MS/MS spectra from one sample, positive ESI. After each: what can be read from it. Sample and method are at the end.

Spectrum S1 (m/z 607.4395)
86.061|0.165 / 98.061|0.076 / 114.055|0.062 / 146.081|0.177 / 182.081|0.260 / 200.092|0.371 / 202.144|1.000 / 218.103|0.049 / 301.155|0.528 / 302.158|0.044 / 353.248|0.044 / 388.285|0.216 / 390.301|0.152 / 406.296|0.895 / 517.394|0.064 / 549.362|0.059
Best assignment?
Small ions: 146.081 C6H12NO3+, 114.055 C5H8NO2+, 98.061 C5H8NO+, 86.061 C4H8NO+. RT = 6.8 min

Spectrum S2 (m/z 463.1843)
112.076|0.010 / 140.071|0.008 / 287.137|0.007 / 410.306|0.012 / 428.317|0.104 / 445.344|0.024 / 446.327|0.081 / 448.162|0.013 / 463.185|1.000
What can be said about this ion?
The ion is C24H28N2NaO6+. Another ion of the same compound would help confirm this. RT = 5.4 min

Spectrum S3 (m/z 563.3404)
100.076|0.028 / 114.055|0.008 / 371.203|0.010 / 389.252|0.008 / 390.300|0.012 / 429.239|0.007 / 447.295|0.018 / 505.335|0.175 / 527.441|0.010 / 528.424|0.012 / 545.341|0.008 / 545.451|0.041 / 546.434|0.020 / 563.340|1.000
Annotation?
Ion C26H52NaO11+, likely [M+Na]+ of C26H52O11; structure open. Another ion of the same compound would help confirm this. Confidence 0.89. RT = 6.8 min

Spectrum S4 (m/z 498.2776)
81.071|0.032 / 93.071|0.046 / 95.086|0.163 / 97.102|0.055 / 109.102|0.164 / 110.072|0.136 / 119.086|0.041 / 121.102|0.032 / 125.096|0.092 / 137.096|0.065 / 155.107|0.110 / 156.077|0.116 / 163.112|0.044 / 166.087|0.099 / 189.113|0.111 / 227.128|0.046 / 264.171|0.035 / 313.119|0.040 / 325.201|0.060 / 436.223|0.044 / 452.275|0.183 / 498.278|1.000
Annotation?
Small ions: 156.077 C6H10N3O2+, 155.107 C9H15O2+, 137.096 C9H13O+, 125.096 C8H13O+, 109.102 C8H13+, 97.102 C7H13+, 95.086 C7H11+, 93.071 C7H9+. Tentative formulas, best first: C19H40N5O10+ 0.38. RT = 5.7 min

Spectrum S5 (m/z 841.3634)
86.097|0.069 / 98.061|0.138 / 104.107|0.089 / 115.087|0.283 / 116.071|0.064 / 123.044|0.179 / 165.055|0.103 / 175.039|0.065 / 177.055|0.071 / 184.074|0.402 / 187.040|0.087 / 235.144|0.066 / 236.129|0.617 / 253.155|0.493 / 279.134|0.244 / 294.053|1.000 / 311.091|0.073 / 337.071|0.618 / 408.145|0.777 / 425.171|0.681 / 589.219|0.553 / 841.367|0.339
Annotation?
Small ions: 123.044 C7H7O2+, 116.071 C5H10NO2+, 115.087 C5H11N2O+, 104.107 C5H14NO+, 98.061 C5H8NO+, 86.097 C5H12N+. RT = 5.4 min

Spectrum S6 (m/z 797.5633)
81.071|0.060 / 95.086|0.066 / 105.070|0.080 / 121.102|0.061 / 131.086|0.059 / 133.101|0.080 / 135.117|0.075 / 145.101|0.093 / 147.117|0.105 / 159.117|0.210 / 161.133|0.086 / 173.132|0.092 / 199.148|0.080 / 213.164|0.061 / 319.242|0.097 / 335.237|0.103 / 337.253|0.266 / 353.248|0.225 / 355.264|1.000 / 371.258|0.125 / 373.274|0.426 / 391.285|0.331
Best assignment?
Small ions: 173.132 C13H17+, 161.133 C12H17+, 159.117 C12H15+, 147.117 C11H15+, 145.101 C11H13+, 135.117 C10H15+, 133.101 C10H13+, 105.070 C8H9+. RT = 6.9 min

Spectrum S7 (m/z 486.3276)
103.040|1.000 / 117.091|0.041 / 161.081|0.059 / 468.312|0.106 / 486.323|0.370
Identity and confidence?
Tentative formulas, best first: C22H48NO10+ 0.58. Assuming C22H48NO10+: assigned ions: 161.081 C7H13O4+, 117.091 C6H13O2+, 103.040 C4H7O3+. RT = 5.7 min

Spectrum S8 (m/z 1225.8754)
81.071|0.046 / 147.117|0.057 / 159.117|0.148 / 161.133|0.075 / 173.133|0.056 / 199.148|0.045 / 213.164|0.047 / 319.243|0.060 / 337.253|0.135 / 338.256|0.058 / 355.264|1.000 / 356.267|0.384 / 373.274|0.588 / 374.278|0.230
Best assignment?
Small ions: 173.133 C13H17+, 161.133 C12H17+, 159.117 C12H15+, 147.117 C11H15+. RT = 6.6 min

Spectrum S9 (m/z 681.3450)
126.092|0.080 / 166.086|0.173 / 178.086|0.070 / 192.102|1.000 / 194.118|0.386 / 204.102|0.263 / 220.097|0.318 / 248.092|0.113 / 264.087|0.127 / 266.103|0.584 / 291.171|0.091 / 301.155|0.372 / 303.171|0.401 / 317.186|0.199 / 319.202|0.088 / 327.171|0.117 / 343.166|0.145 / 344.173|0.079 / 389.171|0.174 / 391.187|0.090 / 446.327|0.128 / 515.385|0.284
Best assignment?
Small ions: 126.092 C7H12NO+. RT = 6.2 min

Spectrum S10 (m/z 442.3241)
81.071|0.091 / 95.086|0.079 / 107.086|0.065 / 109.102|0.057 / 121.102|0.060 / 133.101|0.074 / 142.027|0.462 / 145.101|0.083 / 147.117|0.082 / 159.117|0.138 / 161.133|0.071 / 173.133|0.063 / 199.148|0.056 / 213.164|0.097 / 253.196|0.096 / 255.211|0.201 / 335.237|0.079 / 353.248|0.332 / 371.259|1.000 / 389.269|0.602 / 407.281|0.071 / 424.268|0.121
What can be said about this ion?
Small ions: 161.133 C12H17+, 159.117 C12H15+, 147.117 C11H15+, 145.101 C11H13+, 133.101 C10H13+, 107.086 C8H11+, 95.086 C7H11+, 81.071 C6H9+. RT = 6.2 min

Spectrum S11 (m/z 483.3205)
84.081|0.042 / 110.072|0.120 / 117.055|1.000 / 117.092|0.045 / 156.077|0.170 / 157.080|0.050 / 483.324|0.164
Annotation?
Small ions: 156.077 C6H10N3O2+, 117.055 C5H9O3+. RT = 6.2 min

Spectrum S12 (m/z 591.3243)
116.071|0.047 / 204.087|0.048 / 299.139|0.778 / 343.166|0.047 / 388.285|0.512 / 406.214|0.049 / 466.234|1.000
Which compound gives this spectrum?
Tentative formulas, best first: C26H47N4O11+ 0.08. RT = 6.4 min

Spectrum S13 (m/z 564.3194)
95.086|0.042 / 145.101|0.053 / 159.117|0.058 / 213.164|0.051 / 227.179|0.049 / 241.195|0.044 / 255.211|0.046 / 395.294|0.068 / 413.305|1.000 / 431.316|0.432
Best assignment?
Ion C27H50NO9S+, likely [M+NH4]+ of C27H46O9S; structure open. RT = 6.6 min

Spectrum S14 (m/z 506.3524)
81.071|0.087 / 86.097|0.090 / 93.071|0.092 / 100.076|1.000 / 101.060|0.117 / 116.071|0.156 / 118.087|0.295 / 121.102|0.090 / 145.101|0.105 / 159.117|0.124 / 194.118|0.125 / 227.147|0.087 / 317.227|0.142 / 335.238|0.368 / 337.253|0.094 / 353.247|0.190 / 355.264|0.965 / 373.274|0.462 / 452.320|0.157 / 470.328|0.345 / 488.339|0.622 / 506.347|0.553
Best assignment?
Losses from the precursor: 3 H2O to 452.320. Small ions: 159.117 C12H15+, 145.101 C11H13+, 118.087 C5H12NO2+, 116.071 C5H10NO2+, 101.060 C5H9O2+, 100.076 C5H10NO+, 93.071 C7H9+, 86.097 C5H12N+. RT = 6.4 min

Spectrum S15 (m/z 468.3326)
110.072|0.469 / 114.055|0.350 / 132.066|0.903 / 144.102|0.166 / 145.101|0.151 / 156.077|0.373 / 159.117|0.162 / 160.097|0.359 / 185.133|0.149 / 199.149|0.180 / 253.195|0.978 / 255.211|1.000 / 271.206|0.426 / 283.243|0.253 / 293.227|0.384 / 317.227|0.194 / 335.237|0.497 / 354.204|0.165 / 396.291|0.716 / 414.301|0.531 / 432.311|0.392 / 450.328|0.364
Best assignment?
Losses from the precursor: 2 H2O to 432.311, 3 H2O to 414.301. Ion C26H46NO6+, likely [M+H]+ of C26H45NO6; structure open. Class: Steroids and steroid derivatives. Confidence 0.90. RT = 5.8 min

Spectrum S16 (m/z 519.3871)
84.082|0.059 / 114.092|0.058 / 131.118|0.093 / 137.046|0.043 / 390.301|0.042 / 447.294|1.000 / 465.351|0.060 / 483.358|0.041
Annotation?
Small ions: 131.118 C6H15N2O+, 114.092 C6H12NO+, 84.082 C5H10N+. RT = 6.5 min

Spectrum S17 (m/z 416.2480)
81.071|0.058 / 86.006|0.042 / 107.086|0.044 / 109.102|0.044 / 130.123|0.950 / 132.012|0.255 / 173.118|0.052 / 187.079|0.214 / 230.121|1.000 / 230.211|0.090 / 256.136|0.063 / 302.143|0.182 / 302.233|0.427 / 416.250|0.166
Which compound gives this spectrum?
Small ions: 130.123 C7H16NO+, 81.071 C6H9+. Tentative formulas, best first: C21H38NO5S+ 0.51. Top candidate: [M+H]+ of C21H37NO5S. RT = 6.7 min

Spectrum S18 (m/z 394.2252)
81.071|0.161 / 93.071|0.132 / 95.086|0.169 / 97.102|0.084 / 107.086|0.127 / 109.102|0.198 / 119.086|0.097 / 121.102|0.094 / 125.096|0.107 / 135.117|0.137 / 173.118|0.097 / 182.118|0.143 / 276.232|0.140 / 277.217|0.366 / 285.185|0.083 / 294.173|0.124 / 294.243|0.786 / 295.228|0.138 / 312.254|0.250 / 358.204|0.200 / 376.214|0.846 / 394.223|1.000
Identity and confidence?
Losses from the precursor: H2O to 376.214, 2 H2O to 358.204. Best ion formula, uncertain: C21H32NO6+. A better scan would help confirm this. Confidence 0.86. RT = 5.9 min

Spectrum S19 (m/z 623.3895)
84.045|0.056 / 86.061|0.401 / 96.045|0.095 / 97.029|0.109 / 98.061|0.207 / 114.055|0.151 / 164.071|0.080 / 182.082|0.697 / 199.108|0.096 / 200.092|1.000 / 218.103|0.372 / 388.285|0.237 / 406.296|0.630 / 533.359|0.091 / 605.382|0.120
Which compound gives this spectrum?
Small ions: 114.055 C5H8NO2+, 98.061 C5H8NO+, 97.029 C5H5O2+, 96.045 C5H6NO+, 86.061 C4H8NO+, 84.045 C4H6NO+. Tentative formulas, best first: C33H55N2O9+ 0.45. RT = 5.6 min

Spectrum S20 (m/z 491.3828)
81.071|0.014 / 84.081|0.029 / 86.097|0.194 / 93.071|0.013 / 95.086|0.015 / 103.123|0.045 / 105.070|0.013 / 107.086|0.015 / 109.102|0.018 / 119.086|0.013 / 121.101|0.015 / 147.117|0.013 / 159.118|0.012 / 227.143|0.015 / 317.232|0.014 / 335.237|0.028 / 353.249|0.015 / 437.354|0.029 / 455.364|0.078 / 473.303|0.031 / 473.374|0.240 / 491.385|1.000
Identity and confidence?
Losses from the precursor: H2O to 473.374. Peaks explained: 473.374 C29H49N2O3+, 455.364 C29H47N2O2+, 437.354 C29H45N2O+, 103.123 C5H15N2+, 86.097 C5H12N+, 84.081 C5H10N+. Ion C29H51N2O4+, likely [M+H]+ of C29H50N2O4; structure open. Class: Steroids and steroid derivatives. Confidence 0.89. RT = 5.6 min.
Structure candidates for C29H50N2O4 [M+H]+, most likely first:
CC(CCC(=O)NCCCCCN)C1CCC2C3C(=O)CC4CC(O)CCC4(C)C3CC(O)C12C (in silico) 0.20
not listed 0.80

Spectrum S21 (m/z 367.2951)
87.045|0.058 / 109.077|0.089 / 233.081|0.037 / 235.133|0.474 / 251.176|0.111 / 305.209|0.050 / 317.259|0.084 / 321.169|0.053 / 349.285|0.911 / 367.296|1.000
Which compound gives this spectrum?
Losses from the precursor: H2O to 349.285. Ion C21H39N2O3+, likely [M+H]+ of C21H38N2O3; structure open. Confidence 0.76. RT = 7.0 min

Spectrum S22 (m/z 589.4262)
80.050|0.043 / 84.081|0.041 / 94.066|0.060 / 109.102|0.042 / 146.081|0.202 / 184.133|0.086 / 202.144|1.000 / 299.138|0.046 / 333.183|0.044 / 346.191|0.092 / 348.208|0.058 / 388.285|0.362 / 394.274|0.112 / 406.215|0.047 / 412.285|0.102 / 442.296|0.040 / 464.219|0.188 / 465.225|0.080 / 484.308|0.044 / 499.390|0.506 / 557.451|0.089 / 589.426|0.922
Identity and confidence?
Small ions: 146.081 C6H12NO3+, 94.066 C6H8N+. RT = 6.9 min

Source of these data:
Source: Mus musculus
Instrument: Q Exactive
Study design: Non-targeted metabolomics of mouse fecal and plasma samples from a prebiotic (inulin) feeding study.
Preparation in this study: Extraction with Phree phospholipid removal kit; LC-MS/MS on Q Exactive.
Material: feces
Extract: Phree phospholipid removal kit
Treatment: inulin prebiotic
Dataset: Plasma and Fecal Samples
Keywords: metabolomics, plasma
